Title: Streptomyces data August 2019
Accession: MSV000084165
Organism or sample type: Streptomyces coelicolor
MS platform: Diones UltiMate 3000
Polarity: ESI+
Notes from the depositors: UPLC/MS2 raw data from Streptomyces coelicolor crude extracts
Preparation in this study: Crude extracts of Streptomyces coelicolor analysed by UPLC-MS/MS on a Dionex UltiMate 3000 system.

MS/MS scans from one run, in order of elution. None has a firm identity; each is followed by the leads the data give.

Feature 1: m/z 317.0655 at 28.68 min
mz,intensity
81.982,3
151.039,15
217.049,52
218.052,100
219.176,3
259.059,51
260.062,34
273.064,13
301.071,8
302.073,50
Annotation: Best ion formula, uncertain: C16H13O7+. Some main peaks are unassigned, so the spectrum may be mixed.

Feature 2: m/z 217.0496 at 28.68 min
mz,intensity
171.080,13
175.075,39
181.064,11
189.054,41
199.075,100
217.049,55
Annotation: Ion formula C12H9O4+; adduct and structure open. May be an in-source fragment.

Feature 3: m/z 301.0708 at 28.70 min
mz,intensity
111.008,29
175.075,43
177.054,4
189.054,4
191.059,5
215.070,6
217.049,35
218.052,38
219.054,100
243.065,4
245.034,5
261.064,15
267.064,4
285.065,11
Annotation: Best ion formula, uncertain: C16H13O6+. Some main peaks are unassigned, so the spectrum may be mixed.

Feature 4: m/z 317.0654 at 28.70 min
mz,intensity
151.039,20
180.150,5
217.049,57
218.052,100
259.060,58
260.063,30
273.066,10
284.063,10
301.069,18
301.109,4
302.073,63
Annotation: Best ion formula, uncertain: C16H13O7+. Some main peaks are unassigned, so the spectrum may be mixed.

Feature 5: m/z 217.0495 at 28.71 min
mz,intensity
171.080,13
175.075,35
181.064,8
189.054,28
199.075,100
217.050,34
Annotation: Best ion formula, uncertain: C12H9O4+. May be an in-source fragment. Some main peaks are unassigned, so the spectrum may be mixed.

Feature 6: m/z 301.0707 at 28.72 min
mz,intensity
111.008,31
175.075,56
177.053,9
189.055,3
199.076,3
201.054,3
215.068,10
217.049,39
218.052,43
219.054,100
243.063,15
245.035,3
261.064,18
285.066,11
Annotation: Best ion formula, uncertain: C16H13O6+. Some main peaks are unassigned, so the spectrum may be mixed.

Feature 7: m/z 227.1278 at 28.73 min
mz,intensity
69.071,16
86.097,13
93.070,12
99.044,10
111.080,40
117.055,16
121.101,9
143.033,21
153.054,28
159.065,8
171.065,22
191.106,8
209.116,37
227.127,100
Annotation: Neutral losses: H2O to 209.116, 2 H2O to 191.106, C4H8 to 171.065, C5H8 to 159.065. By mass alone: 121.101 C9H13+, 117.055 C5H9O3+, 111.080 C7H11O+, 99.044 C5H7O2+, 93.070 C7H9+, 86.097 C5H12N+, 69.071 C5H9+. Commonly read as 86.097 (leucine or isoleucine immonium), though other structures fit.

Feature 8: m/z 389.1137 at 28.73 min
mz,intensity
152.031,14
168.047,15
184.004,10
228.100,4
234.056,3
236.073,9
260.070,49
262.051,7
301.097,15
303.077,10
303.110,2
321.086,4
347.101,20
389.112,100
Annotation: Best ion formula, uncertain: C17H22N2NaO5S+.
Assigned peaks: 389.112 = precursor | 347.101 = C15H20N2NaO4S+ loss of C2H2O | 321.086 = C13H18N2NaO4S+ loss of C4H4O | 303.077 = C13H16N2NaO3S+ loss of C4H6O2 | 301.097 = C14H18N2NaO2S+ loss of C3H4O3 | 260.070 = C12H15NNaO2S+ | 236.073 = C12H14NO2S+ | 228.100 = C12H15NNaO2+ | 184.004 = C5H7NNaO3S+ | 168.047 = C8H10NOS+ | 152.031 = C5H7NNaO3+

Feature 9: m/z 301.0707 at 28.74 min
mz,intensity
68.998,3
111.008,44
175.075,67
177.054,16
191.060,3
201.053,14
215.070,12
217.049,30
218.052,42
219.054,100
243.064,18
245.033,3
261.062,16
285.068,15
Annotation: Best ion formula, uncertain: C16H13O6+.

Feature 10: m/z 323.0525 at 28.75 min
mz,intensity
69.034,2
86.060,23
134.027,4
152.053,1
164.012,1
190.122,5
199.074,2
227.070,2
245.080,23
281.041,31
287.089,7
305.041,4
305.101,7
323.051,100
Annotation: Ion formula C16H12NaO6+; adduct and structure open. This ion alone may not settle the call.

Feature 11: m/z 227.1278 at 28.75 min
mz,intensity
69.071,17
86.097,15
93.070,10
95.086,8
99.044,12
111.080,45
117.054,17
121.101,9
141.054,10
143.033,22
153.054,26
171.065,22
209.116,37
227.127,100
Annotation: Neutral losses: H2O to 209.116, C4H8 to 171.065, C5H8O4 to 95.086. By mass alone: 121.101 C9H13+, 117.054 C5H9O3+, 111.080 C7H11O+, 99.044 C5H7O2+, 95.086 C7H11+, 93.070 C7H9+, 86.097 C5H12N+, 69.071 C5H9+. Commonly read as 86.097 (leucine or isoleucine immonium), though other structures fit.

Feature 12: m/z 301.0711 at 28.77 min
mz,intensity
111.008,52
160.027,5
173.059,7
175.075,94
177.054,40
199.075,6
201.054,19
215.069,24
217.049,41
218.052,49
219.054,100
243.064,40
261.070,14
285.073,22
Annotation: Ion formula C16H13O6+; adduct and structure open.

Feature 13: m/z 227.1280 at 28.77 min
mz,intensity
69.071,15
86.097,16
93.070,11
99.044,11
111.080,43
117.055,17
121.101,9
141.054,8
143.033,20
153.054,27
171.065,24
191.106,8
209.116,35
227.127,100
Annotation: Neutral losses: H2O to 209.116, 2 H2O to 191.106, C4H8 to 171.065. By mass alone: 121.101 C9H13+, 117.055 C5H9O3+, 111.080 C7H11O+, 99.044 C5H7O2+, 93.070 C7H9+, 86.097 C5H12N+, 69.071 C5H9+. Commonly read as 86.097 (leucine or isoleucine immonium), though other structures fit.

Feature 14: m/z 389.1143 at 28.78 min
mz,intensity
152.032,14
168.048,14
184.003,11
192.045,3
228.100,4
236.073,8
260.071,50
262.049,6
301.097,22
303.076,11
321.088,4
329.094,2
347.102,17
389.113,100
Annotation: Best ion formula, uncertain: C17H22N2NaO5S+.
Assigned peaks: 389.113 = precursor | 347.102 = C15H20N2NaO4S+ loss of C2H2O | 329.094 = C17H17N2O3S+ loss of H5NaO2 | 321.088 = C13H18N2NaO4S+ loss of C4H4O | 303.076 = C13H16N2NaO3S+ loss of C4H6O2 | 301.097 = C14H18N2NaO2S+ loss of C3H4O3 | 262.049 = C11H13NNaO3S+ | 260.071 = C12H15NNaO2S+ | 236.073 = C12H14NO2S+ | 228.100 = C12H15NNaO2+ | 168.048 = C8H10NOS+ | 152.032 = C5H7NNaO3+

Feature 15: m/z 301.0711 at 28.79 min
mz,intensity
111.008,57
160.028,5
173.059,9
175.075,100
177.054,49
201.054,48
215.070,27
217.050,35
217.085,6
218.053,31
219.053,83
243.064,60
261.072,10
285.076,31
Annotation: Ion formula C16H13O6+; adduct and structure open.
Assigned peaks: 243.064 = C14H11O4+ loss of C2H2O2 | 217.085 = C13H13O3+ loss of C3O3 | 217.050 = C12H9O4+ loss of C4H4O2 | 215.070 = C13H11O3+ loss of C3H2O3 | 201.054 = C12H9O3+ | 177.054 = C10H9O3+ | 173.059 = C11H9O2+ | 111.008 = C5H3O3+

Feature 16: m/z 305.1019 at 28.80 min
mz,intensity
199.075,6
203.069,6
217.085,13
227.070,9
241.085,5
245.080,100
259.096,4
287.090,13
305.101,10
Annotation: Ion formula C16H17O6+; adduct and structure open. A better scan would help confirm this.
Assigned peaks: 305.101 = precursor | 287.090 = C16H15O5+ loss of H2O | 245.080 = C14H13O4+ loss of C2H4O2 | 241.085 = C15H13O3+ loss of CH2O2 + H2O | 227.070 = C14H11O3+ loss of C2H6O3 | 217.085 = C13H13O3+ loss of C3H4O3 | 203.069 = C12H11O3+ | 199.075 = C13H11O2+

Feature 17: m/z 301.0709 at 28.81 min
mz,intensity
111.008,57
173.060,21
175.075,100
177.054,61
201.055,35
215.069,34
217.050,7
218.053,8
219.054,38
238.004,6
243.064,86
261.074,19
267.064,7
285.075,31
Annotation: Ion formula C16H13O6+; adduct and structure open.
Assigned peaks: 243.064 = C14H11O4+ loss of C2H2O2 | 217.050 = C12H9O4+ loss of C4H4O2 | 215.069 = C13H11O3+ loss of C3H2O3 | 201.055 = C12H9O3+ | 177.054 = C10H9O3+ | 173.060 = C11H9O2+ | 111.008 = C5H3O3+

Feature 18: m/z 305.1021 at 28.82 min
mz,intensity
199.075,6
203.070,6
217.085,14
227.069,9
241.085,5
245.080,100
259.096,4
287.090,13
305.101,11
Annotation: Ion formula C16H17O6+; adduct and structure open. A better scan would help confirm this.
Assigned peaks: 305.101 = precursor | 287.090 = C16H15O5+ loss of H2O | 259.096 = C15H15O4+ loss of CH2O2 | 245.080 = C14H13O4+ loss of C2H4O2 | 241.085 = C15H13O3+ loss of CH2O2 + H2O | 227.069 = C14H11O3+ loss of C2H6O3 | 217.085 = C13H13O3+ loss of C3H4O3 | 203.070 = C12H11O3+ | 199.075 = C13H11O2+

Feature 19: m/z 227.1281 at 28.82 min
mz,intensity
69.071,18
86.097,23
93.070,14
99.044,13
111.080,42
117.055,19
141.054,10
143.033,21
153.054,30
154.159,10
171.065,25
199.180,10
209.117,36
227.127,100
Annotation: Neutral losses: H2O to 209.117, C4H8 to 171.065. By mass alone: 117.055 C5H9O3+, 111.080 C7H11O+, 99.044 C5H7O2+, 93.070 C7H9+, 86.097 C5H12N+, 69.071 C5H9+. Commonly read as 86.097 (leucine or isoleucine immonium), though other structures fit.

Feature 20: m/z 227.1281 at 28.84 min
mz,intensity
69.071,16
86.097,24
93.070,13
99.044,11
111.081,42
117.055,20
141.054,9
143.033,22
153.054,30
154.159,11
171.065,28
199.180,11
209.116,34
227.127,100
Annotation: Neutral losses: H2O to 209.116, C4H8 to 171.065. By mass alone: 117.055 C5H9O3+, 111.081 C7H11O+, 99.044 C5H7O2+, 93.070 C7H9+, 86.097 C5H12N+, 69.071 C5H9+. Commonly read as 86.097 (leucine or isoleucine immonium), though other structures fit.

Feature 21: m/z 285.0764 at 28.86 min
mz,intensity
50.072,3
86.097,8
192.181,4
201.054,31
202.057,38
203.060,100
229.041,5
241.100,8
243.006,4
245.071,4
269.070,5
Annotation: Best ion formula, uncertain: C16H13O5+. This ion alone may not settle the call. Some main peaks are unassigned, so the spectrum may be mixed.

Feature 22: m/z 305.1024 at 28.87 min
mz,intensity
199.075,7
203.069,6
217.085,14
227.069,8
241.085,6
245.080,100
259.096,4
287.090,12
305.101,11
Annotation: Ion formula C16H17O6+; adduct and structure open. A better scan would help confirm this.
Assigned peaks: 305.101 = precursor | 287.090 = C16H15O5+ loss of H2O | 259.096 = C15H15O4+ loss of CH2O2 | 245.080 = C14H13O4+ loss of C2H4O2 | 241.085 = C15H13O3+ loss of CH2O2 + H2O | 227.069 = C14H11O3+ loss of C2H6O3 | 217.085 = C13H13O3+ loss of C3H4O3 | 203.069 = C12H11O3+ | 199.075 = C13H11O2+

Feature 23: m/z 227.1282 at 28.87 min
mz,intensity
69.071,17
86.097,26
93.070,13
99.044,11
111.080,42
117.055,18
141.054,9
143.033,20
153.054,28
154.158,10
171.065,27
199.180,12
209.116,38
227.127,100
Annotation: Neutral losses: H2O to 209.116, C4H8 to 171.065. By mass alone: 117.055 C5H9O3+, 111.080 C7H11O+, 99.044 C5H7O2+, 93.070 C7H9+, 86.097 C5H12N+, 69.071 C5H9+. Commonly read as 86.097 (leucine or isoleucine immonium), though other structures fit.

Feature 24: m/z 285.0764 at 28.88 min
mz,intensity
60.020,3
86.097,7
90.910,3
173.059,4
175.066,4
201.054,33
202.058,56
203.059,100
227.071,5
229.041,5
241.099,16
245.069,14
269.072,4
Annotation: Best ion formula, uncertain: C16H13O5+. This ion alone may not settle the call. Some main peaks are unassigned, so the spectrum may be mixed.

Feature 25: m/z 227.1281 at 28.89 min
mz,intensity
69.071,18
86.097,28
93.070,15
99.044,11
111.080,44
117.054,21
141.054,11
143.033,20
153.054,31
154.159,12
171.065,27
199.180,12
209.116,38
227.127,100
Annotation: Neutral losses: H2O to 209.116, C4H8 to 171.065. By mass alone: 117.054 C5H9O3+, 111.080 C7H11O+, 99.044 C5H7O2+, 93.070 C7H9+, 86.097 C5H12N+, 69.071 C5H9+. Commonly read as 86.097 (leucine or isoleucine immonium), though other structures fit.

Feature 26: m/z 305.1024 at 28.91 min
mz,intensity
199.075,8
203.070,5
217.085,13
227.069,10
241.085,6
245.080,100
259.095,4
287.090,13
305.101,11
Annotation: Ion formula C16H17O6+; adduct and structure open. A better scan would help confirm this.
Assigned peaks: 305.101 = precursor | 287.090 = C16H15O5+ loss of H2O | 259.095 = C15H15O4+ loss of CH2O2 | 245.080 = C14H13O4+ loss of C2H4O2 | 241.085 = C15H13O3+ loss of CH2O2 + H2O | 227.069 = C14H11O3+ loss of C2H6O3 | 217.085 = C13H13O3+ loss of C3H4O3 | 203.070 = C12H11O3+ | 199.075 = C13H11O2+

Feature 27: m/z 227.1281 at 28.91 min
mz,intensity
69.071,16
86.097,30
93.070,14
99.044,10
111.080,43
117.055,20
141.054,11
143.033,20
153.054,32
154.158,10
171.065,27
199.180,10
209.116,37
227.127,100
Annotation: Neutral losses: H2O to 209.116, C4H8 to 171.065. By mass alone: 117.055 C5H9O3+, 111.080 C7H11O+, 99.044 C5H7O2+, 93.070 C7H9+, 86.097 C5H12N+, 69.071 C5H9+. Commonly read as 86.097 (leucine or isoleucine immonium), though other structures fit.

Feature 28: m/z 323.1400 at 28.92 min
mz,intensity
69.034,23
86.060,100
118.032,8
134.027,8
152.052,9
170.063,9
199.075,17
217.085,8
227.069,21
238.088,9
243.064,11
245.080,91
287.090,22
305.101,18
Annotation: C16H23N2O3S+; most likely C16H22N2O3S as [M+H]+. No structure assigned. Some main peaks are unassigned, so the spectrum may be mixed.

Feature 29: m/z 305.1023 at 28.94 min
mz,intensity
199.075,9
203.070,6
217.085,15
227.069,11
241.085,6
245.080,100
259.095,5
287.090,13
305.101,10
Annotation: Ion formula C16H17O6+; adduct and structure open. A better scan would help confirm this.
Assigned peaks: 305.101 = precursor | 287.090 = C16H15O5+ loss of H2O | 259.095 = C15H15O4+ loss of CH2O2 | 245.080 = C14H13O4+ loss of C2H4O2 | 241.085 = C15H13O3+ loss of CH2O2 + H2O | 227.069 = C14H11O3+ loss of C2H6O3 | 217.085 = C13H13O3+ loss of C3H4O3 | 203.070 = C12H11O3+ | 199.075 = C13H11O2+
